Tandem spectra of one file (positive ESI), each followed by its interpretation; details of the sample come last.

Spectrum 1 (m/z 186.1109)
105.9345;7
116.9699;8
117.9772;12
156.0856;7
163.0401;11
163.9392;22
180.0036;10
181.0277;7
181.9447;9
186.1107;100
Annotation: No confident formula. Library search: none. tR 0.5 min.

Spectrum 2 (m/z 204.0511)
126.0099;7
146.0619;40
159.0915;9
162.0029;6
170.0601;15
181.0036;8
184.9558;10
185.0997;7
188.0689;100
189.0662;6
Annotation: No confident formula. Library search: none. tR 1.1 min.

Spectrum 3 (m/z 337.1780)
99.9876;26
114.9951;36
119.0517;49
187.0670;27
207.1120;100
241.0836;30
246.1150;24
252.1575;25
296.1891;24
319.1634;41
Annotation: Tentative composition C20H26NaO3+. This ion alone may not settle the call. tR 2.0 min.

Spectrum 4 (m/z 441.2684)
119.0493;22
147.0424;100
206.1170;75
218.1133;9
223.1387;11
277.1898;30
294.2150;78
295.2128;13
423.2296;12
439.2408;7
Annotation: No confident formula. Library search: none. tR 2.7 min.

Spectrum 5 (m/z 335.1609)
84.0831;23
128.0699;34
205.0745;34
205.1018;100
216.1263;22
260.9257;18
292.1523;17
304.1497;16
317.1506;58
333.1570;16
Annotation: Tentative composition C17H23N2O5+. Estimated probability 0.57. tR 2.7 min.
Possible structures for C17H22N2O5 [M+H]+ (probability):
  O=C1COC(c2ccc(NC(=O)C3CCOCC3)cc2)C(CO)N1, p=22%
  not listed, p=78%
Peak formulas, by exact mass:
  m/z 317.1506 C17H21N2O4+ (loss of H2O)
  m/z 292.1523 C16H22NO4+ (loss of HNCO)
  m/z 205.1018 C16H13+ (loss of CH10N2O5)
  m/z 205.0745 C14H9N2+ (loss of C3H14O5)
  m/z 128.0699 C6H10NO2+

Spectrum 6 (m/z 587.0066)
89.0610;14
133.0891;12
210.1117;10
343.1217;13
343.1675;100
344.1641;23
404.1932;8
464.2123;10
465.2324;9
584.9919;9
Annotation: Fragments with one fitting formula: 89.0610 C4H9O2+. No confident formula. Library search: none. tR 3.8 min.

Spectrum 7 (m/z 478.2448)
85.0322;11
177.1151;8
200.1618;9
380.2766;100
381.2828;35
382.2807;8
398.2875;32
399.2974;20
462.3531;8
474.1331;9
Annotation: Precursor loses SO3 to 398.2875. No confident formula. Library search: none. tR 3.9 min.

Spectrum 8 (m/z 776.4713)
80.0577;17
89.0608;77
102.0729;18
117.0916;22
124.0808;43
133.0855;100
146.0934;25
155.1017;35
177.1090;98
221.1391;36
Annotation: Fragments with one fitting formula: 89.0608 C4H9O2+. No confident formula. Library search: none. tR 4.2 min.

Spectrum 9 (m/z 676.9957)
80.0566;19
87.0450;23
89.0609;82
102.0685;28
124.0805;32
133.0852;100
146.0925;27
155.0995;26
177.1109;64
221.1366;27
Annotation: Fragments with one fitting formula: 89.0609 C4H9O2+, 87.0450 C4H7O2+. No confident formula. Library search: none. tR 4.3 min.

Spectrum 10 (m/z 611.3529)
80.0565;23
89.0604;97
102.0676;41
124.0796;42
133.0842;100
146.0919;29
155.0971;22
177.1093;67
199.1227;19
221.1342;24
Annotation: Fragments with one fitting formula: 89.0604 C4H9O2+. No confident formula. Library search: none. tR 4.3 min.

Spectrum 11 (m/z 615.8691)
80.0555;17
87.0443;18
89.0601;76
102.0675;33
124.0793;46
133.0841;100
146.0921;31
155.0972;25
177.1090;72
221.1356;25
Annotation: Fragments with one fitting formula: 89.0601 C4H9O2+, 87.0443 C4H7O2+. No confident formula. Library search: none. tR 4.3 min.

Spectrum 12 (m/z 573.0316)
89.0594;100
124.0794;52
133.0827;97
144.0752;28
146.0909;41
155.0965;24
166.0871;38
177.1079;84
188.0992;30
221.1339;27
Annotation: Fragments with one fitting formula: 89.0594 C4H9O2+. No confident formula. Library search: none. tR 4.4 min.

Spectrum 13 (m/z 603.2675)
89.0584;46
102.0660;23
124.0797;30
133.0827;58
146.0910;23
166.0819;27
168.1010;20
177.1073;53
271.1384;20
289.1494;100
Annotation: Fragments with one fitting formula: 89.0584 C4H9O2+. No confident formula. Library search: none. tR 4.4 min.

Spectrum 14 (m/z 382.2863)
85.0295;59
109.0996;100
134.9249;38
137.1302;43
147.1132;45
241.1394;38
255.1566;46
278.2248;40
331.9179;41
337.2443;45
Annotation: Fragments with one fitting formula: 85.0295 C4H5O2+. No confident formula. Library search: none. tR 5.0 min.

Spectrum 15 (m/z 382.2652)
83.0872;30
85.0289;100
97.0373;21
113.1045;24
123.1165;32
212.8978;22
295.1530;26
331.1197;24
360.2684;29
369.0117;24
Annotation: Fragments with one fitting formula: 123.1165 C9H15+, 85.0289 C4H5O2+. No confident formula. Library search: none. tR 5.1 min.

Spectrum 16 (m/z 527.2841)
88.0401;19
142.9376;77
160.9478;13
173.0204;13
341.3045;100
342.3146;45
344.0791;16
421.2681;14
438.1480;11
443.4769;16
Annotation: Fragments with one fitting formula: 88.0401 C3H6NO2+. No confident formula. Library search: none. tR 5.8 min.

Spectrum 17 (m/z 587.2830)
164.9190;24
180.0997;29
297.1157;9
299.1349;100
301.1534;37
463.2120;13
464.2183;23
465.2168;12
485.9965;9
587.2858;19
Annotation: Tentative composition C33H39N4O6+. A better scan would help confirm this. Estimated probability 0.76. tR 5.9 min.
Peak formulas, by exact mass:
  m/z 587.2858 precursor
  m/z 464.2183 C26H30N3O5+ (loss of C7H9NO)
  m/z 463.2120 C28H31O6+ (loss of C5H8N4)
  m/z 301.1534 C17H21N2O3+
  m/z 299.1349 C12H19N4O5+

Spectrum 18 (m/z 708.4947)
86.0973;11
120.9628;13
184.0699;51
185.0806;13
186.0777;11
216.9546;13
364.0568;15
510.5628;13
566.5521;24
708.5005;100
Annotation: Tentative composition C40H71NO7P+. A better scan would help confirm this. tR 6.6 min.

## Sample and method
Organism or sample type: Homo sapiens
Instrument: impact
Clinical group: healthy
Method: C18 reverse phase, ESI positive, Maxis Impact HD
Material: feces
Extract: ethanol-water (9:1)
Time: day 2
Data set: Malawi Legume Study
Keywords: Stool, metabolomics
MassIVE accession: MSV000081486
